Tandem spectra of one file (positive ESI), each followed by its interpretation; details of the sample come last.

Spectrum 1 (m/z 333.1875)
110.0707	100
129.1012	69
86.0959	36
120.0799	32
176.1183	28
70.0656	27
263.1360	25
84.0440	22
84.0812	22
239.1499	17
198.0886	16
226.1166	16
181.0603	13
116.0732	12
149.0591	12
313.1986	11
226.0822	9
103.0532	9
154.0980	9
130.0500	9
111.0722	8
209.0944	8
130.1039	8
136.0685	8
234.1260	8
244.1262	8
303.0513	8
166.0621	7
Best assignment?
By mass alone: 130.0500 C5H8NO3+, 120.0799 C8H10N+, 110.0707 C5H8N3+, 86.0959 C5H12N+, 84.0812 C5H10N+, 84.0440 C4H6NO+, 70.0656 C4H8N+. No formula scored well. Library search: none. Elutes at 3.5 min.

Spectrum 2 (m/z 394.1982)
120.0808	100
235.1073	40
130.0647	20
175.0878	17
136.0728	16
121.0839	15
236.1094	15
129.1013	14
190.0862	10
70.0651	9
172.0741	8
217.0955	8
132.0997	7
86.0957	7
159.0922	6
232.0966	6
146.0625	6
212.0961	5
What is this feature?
Ion C19H28N3O6+, likely [M+H]+ of C19H27N3O6; structure open. Class: Polypeptides. Elutes at 3.8 min.
Peaks:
- 235.1073 C12H15N2O3+
- 232.0966 C13H14NO3+
- 190.0862 C11H12NO2+
- 159.0922 C10H11N2+
- 130.0647 C9H8N+
- 129.1013 C6H13N2O+
- 120.0808 C8H10N+
- 86.0957 C5H12N+
- 70.0651 C4H8N+
Ranked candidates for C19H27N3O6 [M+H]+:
- 8% Asp-Phe-Ile, CCC(C)C(NC(=O)C(Cc1ccccc1)NC(=O)C(N)CC(=O)O)C(=O)O
- 6% Asp-Phe-Leu, CC(C)CC(NC(=O)C(Cc1ccccc1)NC(=O)C(N)CC(=O)O)C(=O)O
- 86% not listed

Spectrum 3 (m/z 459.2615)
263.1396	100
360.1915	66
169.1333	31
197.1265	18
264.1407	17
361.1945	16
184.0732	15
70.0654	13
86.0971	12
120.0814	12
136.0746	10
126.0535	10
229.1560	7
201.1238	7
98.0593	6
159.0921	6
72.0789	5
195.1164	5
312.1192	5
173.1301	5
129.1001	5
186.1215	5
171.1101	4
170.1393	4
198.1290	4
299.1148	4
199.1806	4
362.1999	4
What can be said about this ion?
Ion C24H35N4O5+, likely [M+H]+ of C24H34N4O5; structure open. Class: Polypeptides. Elutes at 3.7 min.
Peaks:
- 360.1915 C19H26N3O4+ (C5H9NO lost)
- 201.1238 C9H17N2O3+
- 195.1164 C15H15+
- 169.1333 C9H17N2O+
- 159.0921 C10H11N2+
- 136.0746 C8H10NO+
- 120.0814 C8H10N+
- 98.0593 C5H8NO+
- 86.0971 C5H12N+
- 70.0654 C4H8N+
Ranked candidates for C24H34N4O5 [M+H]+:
- 23% CC(C)C(N)C(=O)N1CCCC1C(=O)N1CCCC1C(=O)NC(Cc1ccccc1)C(=O)O (in silico)
- 77% not listed

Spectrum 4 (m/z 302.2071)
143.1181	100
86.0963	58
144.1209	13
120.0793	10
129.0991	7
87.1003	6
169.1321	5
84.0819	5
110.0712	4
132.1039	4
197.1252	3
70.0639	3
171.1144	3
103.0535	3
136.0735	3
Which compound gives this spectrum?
Tentative composition C14H28N3O4+. The call may need more than this one scan. Elutes at 3.6 min.
Peaks:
- 143.1181 C7H15N2O+
- 86.0963 C5H12N+

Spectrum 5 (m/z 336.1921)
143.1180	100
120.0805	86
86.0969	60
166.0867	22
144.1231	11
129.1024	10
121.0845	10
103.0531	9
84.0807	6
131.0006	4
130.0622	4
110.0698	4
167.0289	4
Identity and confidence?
Tentatively Gly-Leu-Phe, CC(C)CC(NC(=O)CN)C(=O)NC(Cc1ccccc1)C(=O)O or a related isomer (C17H25N3O4, [M+H]+). Elutes at 3.8 min.
Peaks:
- 166.0867 C9H12NO2+
- 143.1180 C7H15N2O+
- 129.1024 C6H13N2O+
- 120.0805 C8H10N+
- 103.0531 C8H7+
- 86.0969 C5H12N+
- 84.0807 C5H10N+
Ranked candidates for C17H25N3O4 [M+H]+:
- 22% Gly-Ile-Phe, CCC(C)C(NC(=O)CN)C(=O)NC(Cc1ccccc1)C(=O)O
- 19% Gly-Leu-Phe, CC(C)CC(NC(=O)CN)C(=O)NC(Cc1ccccc1)C(=O)O
- 59% not listed

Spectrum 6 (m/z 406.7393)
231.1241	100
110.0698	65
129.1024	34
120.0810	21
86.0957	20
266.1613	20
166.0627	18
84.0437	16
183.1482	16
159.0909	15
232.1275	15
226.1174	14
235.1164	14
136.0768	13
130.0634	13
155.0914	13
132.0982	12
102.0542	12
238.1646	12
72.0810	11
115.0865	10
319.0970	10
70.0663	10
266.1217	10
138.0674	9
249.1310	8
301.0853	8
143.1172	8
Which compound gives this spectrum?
By mass alone: 159.0909 C10H11N2+, 129.1024 C6H13N2O+, 120.0810 C8H10N+, 115.0865 C5H11N2O+, 102.0542 C4H8NO2+, 86.0957 C5H12N+, 84.0437 C4H6NO+, 72.0810 C4H10N+. No formula scored well. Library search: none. Elutes at 3.7 min.

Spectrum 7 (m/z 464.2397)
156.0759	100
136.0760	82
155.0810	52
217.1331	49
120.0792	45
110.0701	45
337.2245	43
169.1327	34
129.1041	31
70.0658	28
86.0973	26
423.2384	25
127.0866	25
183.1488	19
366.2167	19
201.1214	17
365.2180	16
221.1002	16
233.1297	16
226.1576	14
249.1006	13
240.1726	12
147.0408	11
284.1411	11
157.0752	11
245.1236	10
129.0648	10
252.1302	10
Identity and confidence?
By mass alone: 157.0752 C10H9N2+, 156.0759 C6H10N3O2+, 155.0810 C7H11N2O2+, 136.0760 C8H10NO+, 127.0866 C6H11N2O+. No formula scored well. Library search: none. Elutes at 3.9 min.

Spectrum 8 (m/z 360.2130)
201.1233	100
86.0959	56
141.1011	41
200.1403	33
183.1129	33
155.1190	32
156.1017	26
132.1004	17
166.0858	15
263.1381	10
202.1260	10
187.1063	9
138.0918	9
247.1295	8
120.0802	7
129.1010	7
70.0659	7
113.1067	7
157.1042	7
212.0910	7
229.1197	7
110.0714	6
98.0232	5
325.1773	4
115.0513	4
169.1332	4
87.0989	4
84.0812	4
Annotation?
Tentatively Asp-Leu-Ile, CCC(C)C(NC(=O)C(CC(C)C)NC(=O)C(N)CC(=O)O)C(=O)O or a related isomer (C16H29N3O6, [M+H]+). Class: Polypeptides. Elutes at 3.5 min.
Peaks:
- 263.1381 C14H19N2O3+ (C2H11NO3 lost)
- 212.0910 C10H14NO4+
- 201.1233 C9H17N2O3+
- 187.1063 C8H15N2O3+
- 183.1129 C9H15N2O2+
- 169.1332 C9H17N2O+
- 166.0858 C9H12NO2+
- 156.1017 C8H14NO2+
- 141.1011 C7H13N2O+
- 138.0918 C8H12NO+
- 129.1010 C6H13N2O+
- 120.0802 C8H10N+
- 113.1067 C6H13N2+
- 110.0714 C5H8N3+
- 98.0232 C4H4NO2+
- 86.0959 C5H12N+
- 70.0659 C4H8N+
Ranked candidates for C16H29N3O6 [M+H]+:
- 11% Asp-Ile-Ile, CCC(C)C(NC(=O)C(NC(=O)C(N)CC(=O)O)C(C)CC)C(=O)O
- 8% Asp-Leu-Ile, CCC(C)C(NC(=O)C(CC(C)C)NC(=O)C(N)CC(=O)O)C(=O)O
- 7% Asp-Leu-Leu, CC(C)CC(NC(=O)C(CC(C)C)NC(=O)C(N)CC(=O)O)C(=O)O
- 7% Asp-Ile-Leu, CCC(C)C(NC(=O)C(N)CC(=O)O)C(=O)NC(CC(C)C)C(=O)O
- 67% not listed

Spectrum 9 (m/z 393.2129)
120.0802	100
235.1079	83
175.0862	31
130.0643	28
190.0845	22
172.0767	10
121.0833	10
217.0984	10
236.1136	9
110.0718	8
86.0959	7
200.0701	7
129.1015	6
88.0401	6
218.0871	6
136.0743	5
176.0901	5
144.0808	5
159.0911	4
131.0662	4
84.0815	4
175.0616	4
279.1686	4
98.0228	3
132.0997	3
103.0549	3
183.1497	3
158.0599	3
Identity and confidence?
Tentatively Leu-Asn-Phe, CC(C)CC(N)C(=O)NC(CC(N)=O)C(=O)NC(Cc1ccccc1)C(=O)O or a related isomer (C19H28N4O5, [M+H]+). Class: Polypeptides. Elutes at 3.8 min.
Peaks:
- 235.1079 C12H15N2O3+
- 200.0701 C12H10NO2+
- 190.0845 C9H10N4O+•
- 175.0862 C10H11N2O+
- 159.0911 C10H11N2+
- 144.0808 C10H10N+
- 130.0643 C9H8N+
- 129.1015 C6H13N2O+
- 120.0802 C8H10N+
- 110.0718 C5H8N3+
- 88.0401 C3H6NO2+
- 86.0959 C5H12N+

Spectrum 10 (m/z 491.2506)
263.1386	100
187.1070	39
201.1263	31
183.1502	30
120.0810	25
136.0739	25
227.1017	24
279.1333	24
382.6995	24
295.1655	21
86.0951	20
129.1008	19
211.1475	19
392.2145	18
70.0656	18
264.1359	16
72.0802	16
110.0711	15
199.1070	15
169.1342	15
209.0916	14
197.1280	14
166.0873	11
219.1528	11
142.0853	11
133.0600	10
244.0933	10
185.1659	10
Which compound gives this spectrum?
Tentative composition C24H35N4O7+. Elutes at 3.6 min.
Peaks:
- 295.1655 C15H23N2O4+
- 279.1333 C14H19N2O4+
- 263.1386 C14H19N2O3+
- 227.1017 C10H15N2O4+
- 211.1475 C16H19+
- 209.0916 C10H13N2O3+
- 201.1263 C14H17O+
- 199.1070 C9H15N2O3+
- 197.1280 C10H17N2O2+
- 187.1070 C8H15N2O3+
- 142.0853 C7H12NO2+
- 136.0739 C6H8N4+•
- 133.0600 C4H9N2O3+
- 120.0810 C8H10N+
- 110.0711 C5H8N3+
- 72.0802 C4H10N+
- 70.0656 C4H8N+
Ranked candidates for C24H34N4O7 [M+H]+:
- 20% CCC(C)C(NC(=O)C(N)CC(=O)O)C(=O)N1CCCC1C(=O)NC(Cc1ccccc1)C(=O)O
- 80% not listed

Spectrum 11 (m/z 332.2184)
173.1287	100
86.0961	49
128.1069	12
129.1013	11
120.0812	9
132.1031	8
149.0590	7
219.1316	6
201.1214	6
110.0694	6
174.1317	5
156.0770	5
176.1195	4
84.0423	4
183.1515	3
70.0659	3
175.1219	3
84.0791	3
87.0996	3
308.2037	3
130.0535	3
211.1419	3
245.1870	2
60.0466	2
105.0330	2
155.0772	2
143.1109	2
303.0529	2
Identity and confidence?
Tentatively Ser-Ile-Leu, CCC(C)C(NC(=O)C(N)CO)C(=O)NC(CC(C)C)C(=O)O or a related isomer (C15H29N3O5, [M+H]+). Class: Carboxylic acids and derivatives. Elutes at 3.5 min.
Peaks:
- 173.1287 C8H17N2O2+
- 156.0770 C6H10N3O2+
- 149.0590 C9H9O2+
- 129.1013 C6H13N2O+
- 128.1069 C7H14NO+
- 120.0812 C8H10N+
- 86.0961 C5H12N+
Ranked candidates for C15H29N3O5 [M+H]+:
- 16% Ser-Ile-Ile, CCC(C)C(NC(=O)C(NC(=O)C(N)CO)C(C)CC)C(=O)O
- 10% Ser-Ile-Leu, CCC(C)C(NC(=O)C(N)CO)C(=O)NC(CC(C)C)C(=O)O
- 4% Ser-Leu-Leu, CC(C)CC(NC(=O)C(CC(C)C)NC(=O)C(N)CO)C(=O)O
- 4% Ser-Leu-Ile, CCC(C)C(NC(=O)C(CC(C)C)NC(=O)C(N)CO)C(=O)O
- 66% not listed

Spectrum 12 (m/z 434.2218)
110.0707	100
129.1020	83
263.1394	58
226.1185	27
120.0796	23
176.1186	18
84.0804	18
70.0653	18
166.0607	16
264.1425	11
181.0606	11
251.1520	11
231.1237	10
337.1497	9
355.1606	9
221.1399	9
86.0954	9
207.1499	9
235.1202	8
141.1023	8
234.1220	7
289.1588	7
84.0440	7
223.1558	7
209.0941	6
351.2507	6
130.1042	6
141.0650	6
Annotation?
By mass alone: 141.1023 C7H13N2O+, 141.0650 C6H9N2O2+, 129.1020 C6H13N2O+, 110.0707 C5H8N3+, 84.0804 C5H10N+, 84.0440 C4H6NO+, 70.0653 C4H8N+. No formula scored well. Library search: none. Elutes at 3.6 min.

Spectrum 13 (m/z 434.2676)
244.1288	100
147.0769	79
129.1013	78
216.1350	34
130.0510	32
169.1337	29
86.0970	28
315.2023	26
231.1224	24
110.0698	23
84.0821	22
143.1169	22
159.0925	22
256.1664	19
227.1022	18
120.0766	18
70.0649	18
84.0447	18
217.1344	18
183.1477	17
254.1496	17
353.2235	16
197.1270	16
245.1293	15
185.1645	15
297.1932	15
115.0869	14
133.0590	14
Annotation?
By mass alone: 169.1337 C9H17N2O+, 115.0869 C5H11N2O+, 84.0447 C4H6NO+, 70.0649 C4H8N+. No formula scored well. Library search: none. Elutes at 3.5 min.

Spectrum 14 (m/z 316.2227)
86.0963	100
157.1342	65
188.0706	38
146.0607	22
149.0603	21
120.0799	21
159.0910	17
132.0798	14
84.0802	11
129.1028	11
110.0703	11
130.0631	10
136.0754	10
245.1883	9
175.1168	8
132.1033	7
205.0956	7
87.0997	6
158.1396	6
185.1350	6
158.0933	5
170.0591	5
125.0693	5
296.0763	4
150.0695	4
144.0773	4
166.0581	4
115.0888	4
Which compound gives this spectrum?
By mass alone: 136.0754 C8H10NO+, 120.0799 C8H10N+, 110.0703 C5H8N3+, 86.0963 C5H12N+, 84.0802 C5H10N+. No formula scored well. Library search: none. Elutes at 3.6 min.

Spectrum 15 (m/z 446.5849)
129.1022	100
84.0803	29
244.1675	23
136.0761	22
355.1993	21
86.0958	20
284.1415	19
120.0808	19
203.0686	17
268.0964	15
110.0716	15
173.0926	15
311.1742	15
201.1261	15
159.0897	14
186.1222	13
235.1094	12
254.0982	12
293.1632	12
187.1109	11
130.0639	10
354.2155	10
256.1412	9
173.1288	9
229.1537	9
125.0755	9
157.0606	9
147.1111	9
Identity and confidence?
By mass alone: 157.0606 C6H9N2O3+, 136.0761 C8H10NO+, 129.1022 C6H13N2O+, 120.0808 C8H10N+, 86.0958 C5H12N+, 84.0803 C5H10N+. No formula scored well. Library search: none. Elutes at 3.5 min.

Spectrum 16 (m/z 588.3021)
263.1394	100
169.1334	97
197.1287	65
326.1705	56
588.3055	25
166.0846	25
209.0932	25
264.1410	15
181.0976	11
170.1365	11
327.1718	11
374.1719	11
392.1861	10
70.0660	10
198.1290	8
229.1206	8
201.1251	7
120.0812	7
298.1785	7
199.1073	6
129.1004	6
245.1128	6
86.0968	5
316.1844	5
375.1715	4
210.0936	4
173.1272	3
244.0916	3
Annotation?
Likely CC(C)C(NC(=O)C1CCCN1)C(=O)NC(CCC(=O)O)C(=O)N1CCCC1C(=O)NC(Cc1ccccc1)C(=O)O or a close isomer (C29H41N5O8, [M+H]+). Class: Polypeptides. Elutes at 3.8 min.
Peaks:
- 588.3055 C29H42N5O8+ (precursor)
- 392.1861 C24H26NO4+
- 326.1705 C15H24N3O5+
- 298.1785 C19H24NO2+
- 263.1394 C14H19N2O3+
- 245.1128 C10H17N2O5+
- 199.1073 C9H15N2O3+
- 197.1287 C10H17N2O2+
- 181.0976 C9H13N2O2+
- 169.1334 C9H17N2O+
- 166.0846 C7H10N4O+•
- 120.0812 C8H10N+
- 86.0968 C5H12N+
Ranked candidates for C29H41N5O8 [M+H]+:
- 79% CC(C)C(NC(=O)C1CCCN1)C(=O)NC(CCC(=O)O)C(=O)N1CCCC1C(=O)NC(Cc1ccccc1)C(=O)O
- 21% not listed

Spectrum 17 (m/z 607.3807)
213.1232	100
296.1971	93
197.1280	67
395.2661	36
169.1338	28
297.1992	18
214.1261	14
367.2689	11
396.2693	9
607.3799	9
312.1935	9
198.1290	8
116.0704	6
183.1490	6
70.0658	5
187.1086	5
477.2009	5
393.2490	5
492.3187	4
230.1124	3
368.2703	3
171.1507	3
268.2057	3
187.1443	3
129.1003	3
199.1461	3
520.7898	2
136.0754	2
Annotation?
Tentatively CC(C)C(NC(=O)C1CCCN1)C(=O)NC(C(=O)NC(C(=O)N1CCCC1C(=O)N1CCCC1C(=O)O)C(C)C)C(C)C or a related isomer (C30H50N6O7, [M+H]+). Class: Polypeptides. Elutes at 3.6 min.
Peaks:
- 607.3799 C30H51N6O7+ (precursor)
- 393.2490 C20H33N4O4+
- 296.1971 C15H26N3O3+
- 213.1232 C10H17N2O3+
- 197.1280 C10H17N2O2+
- 183.1490 C10H19N2O+
- 169.1338 C9H17N2O+
- 116.0704 C5H10NO2+
- 70.0658 C4H8N+
Ranked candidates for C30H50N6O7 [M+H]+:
- 64% CC(C)C(NC(=O)C1CCCN1)C(=O)NC(C(=O)NC(C(=O)N1CCCC1C(=O)N1CCCC1C(=O)O)C(C)C)C(C)C
- 4% CC(C)C(N)C(=O)N1CCCC1C(=O)NC(C(=O)NC(C(=O)N1CCCC1C(=O)N1CCCC1C(=O)O)C(C)C)C(C)C (in silico)
- 32% not listed

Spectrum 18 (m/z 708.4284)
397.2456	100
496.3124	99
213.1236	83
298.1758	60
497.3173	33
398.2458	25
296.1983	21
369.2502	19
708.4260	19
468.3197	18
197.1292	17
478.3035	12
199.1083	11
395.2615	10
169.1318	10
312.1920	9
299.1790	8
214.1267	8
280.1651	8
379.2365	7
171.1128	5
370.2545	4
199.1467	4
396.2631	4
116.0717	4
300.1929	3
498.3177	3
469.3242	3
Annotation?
Likely CC(C)C(NC(=O)C(NC(=O)C1CCCN1C(=O)C(N)C(C)O)C(C)C)C(=O)NC(C(=O)N1CCCC1C(=O)N1CCCC1C(=O)O)C(C)C or a close isomer (C34H57N7O9, [M+H]+). Class: Polypeptides. Elutes at 3.7 min.
Peaks:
- 708.4260 C34H58N7O9+ (precursor)
- 496.3124 C24H42N5O6+
- 478.3035 C26H42N2O6+•
- 379.2365 C24H31N2O2+
- 280.1651 C14H22N3O3+
- 213.1236 C10H17N2O3+
- 199.1467 C15H19+
- 171.1128 C8H15N2O2+
Ranked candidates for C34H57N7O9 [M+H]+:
- 79% CC(C)C(NC(=O)C(NC(=O)C1CCCN1C(=O)C(N)C(C)O)C(C)C)C(=O)NC(C(=O)N1CCCC1C(=O)N1CCCC1C(=O)O)C(C)C
- 21% not listed

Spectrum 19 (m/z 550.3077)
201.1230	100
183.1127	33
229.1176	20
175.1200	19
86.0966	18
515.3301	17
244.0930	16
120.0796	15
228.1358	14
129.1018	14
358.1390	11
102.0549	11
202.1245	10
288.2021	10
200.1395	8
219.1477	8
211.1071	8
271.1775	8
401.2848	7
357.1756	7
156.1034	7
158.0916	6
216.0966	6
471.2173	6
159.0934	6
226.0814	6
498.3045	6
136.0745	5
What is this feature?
By mass alone: 158.0916 C6H12N3O2+, 129.1018 C6H13N2O+, 102.0549 C4H8NO2+, 86.0966 C5H12N+. No formula scored well. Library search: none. Elutes at 3.8 min.

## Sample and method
Source given for the study: food metagenome
Acquired on: maXis
Preparation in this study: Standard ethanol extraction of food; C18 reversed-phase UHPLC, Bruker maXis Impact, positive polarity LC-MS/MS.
Extract: ethanol
Material: food
Method: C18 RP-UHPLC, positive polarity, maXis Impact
Food item: Kaes Spaetzle (Austrian Mac and Cheese)
Dataset: GFOP - Food - Plate9 complex
